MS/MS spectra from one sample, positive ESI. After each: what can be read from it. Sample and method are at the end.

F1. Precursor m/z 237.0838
strong (>30%): 237.084 [precursor]
medium (5-30%): 120.081 [C8H10N+ (loss of CH4NNaO4)] 137.046 140.032 [C4H7NNaO3+ (loss of C5H7NO)] 220.059 [C9H11NNaO4+ (loss of NH3)]
weak (<5%): 84.081 [C5H10N+ (loss of C4H4NNaO4)] 86.097 [C5H12N+ (loss of C4H2NNaO4)] 92.048 [C4H7NNa+ (loss of C5H7NO4)] 94.066 [C6H8N+ (loss of C3H6NNaO4)] 118.066 [C8H8N+ (loss of CH6NNaO4)] 136.076 [C8H10NO+ (loss of CH4NNaO3)] 138.053 [C5H9NNaO2+ (loss of C4H5NO2)] 146.060 [C9H8NO+ (loss of H6NNaO3)] 150.055 [C8H8NO2+ (loss of CH6NNaO2)] 174.055 192.065 202.050 222.075
-> Best ion formula, uncertain: C9H14N2NaO4+. Confidence 0.59. tR 1.0 min.
Possible structures for C9H14N2O4 [M+Na]+ (probability): 0.12 NC(=O)CCC(=O)N1CCCC1C(=O)O (in silico); 0.88 not listed

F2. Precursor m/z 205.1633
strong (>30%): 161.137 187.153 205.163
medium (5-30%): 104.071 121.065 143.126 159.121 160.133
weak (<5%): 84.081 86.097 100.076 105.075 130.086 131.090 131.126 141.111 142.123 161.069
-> Composition C10H22NO3+; not identified further. What was isolated is the M+1 isotope of that ion. tR 0.9 min.

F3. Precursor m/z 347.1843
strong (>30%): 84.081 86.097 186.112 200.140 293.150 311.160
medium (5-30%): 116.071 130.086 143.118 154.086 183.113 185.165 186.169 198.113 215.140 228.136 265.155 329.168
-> Fragments with one fitting formula: 143.118 C7H15N2O+, 130.086 C6H12NO2+, 116.071 C5H10NO2+, 86.097 C5H12N+, 84.081 C5H10N+. Commonly read as 86.097 (leucine or isoleucine immonium), 84.081 (lysine or pipecolate immonium), though other structures fit. tR 1.0 min.

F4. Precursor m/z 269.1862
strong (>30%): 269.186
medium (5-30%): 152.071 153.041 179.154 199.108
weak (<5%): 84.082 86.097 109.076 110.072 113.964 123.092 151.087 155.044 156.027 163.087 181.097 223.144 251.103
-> Mass differences fit C2H6O to 223.144. Fragments with one fitting formula: 123.092 C7H11N2+, 109.076 C6H9N2+, 86.097 C5H12N+, 84.082 C5H10N+. tR 1.0 min.

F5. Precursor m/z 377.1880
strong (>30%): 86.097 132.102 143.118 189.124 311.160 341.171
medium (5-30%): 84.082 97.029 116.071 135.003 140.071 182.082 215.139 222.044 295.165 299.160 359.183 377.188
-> Fragments with one fitting formula: 143.118 C7H15N2O+, 140.071 C7H10NO2+, 132.102 C6H14NO2+, 116.071 C5H10NO2+, 97.029 C5H5O2+, 86.097 C5H12N+, 84.082 C5H10N+. Commonly read as 86.097 (leucine or isoleucine immonium), though other structures fit. tR 1.0 min.

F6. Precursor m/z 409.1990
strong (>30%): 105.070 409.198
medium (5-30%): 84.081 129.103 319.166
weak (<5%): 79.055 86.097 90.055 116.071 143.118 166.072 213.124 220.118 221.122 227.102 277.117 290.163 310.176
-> Fragments with one fitting formula: 129.103 C6H13N2O+, 105.070 C8H9+, 84.081 C5H10N+. Commonly read as 84.081 (lysine or pipecolate immonium), though other structures fit. tR 1.0 min.

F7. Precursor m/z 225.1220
strong (>30%): 163.059 225.123 [precursor]
medium (5-30%): 80.050 [C5H6N+ (loss of C4H12NNaO3)] 84.081 [C5H10N+ (loss of C4H8NNaO3)] 86.097 [C5H12N+ (loss of C4H6NNaO3)] 99.045 [C5H7O2+ (loss of C4H11N2NaO)] 100.040 [C4H6NO2+ (loss of C5H12NNaO)] 112.037 [C3H7NNaO2+ (loss of C6H11NO)] 134.096 [C9H12N+ (loss of H6NNaO3)] 136.112 [C9H14N+ (loss of H4NNaO3)] 179.058 179.081 179.118 180.103 197.092 197.128 207.078 207.114
-> Best ion formula, uncertain: C9H18N2NaO3+. A better scan would help confirm this. Confidence 0.74. tR 1.0 min.

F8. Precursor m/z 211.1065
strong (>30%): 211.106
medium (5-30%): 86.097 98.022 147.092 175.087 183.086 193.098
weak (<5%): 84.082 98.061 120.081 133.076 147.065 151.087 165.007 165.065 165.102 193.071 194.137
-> Composition C8H16N2NaO3+; not identified further. Another ion of the same compound would help confirm this. tR 0.9 min.

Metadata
Organism or sample type: Mus musculus
Instrument: Q Exactive
Preparation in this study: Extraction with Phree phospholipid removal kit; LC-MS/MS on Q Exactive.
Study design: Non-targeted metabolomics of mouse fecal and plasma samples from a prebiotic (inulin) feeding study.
Extract: Phree phospholipid removal kit
Treatment: inulin prebiotic
Material: feces
Study: Plasma and Fecal Samples
Repository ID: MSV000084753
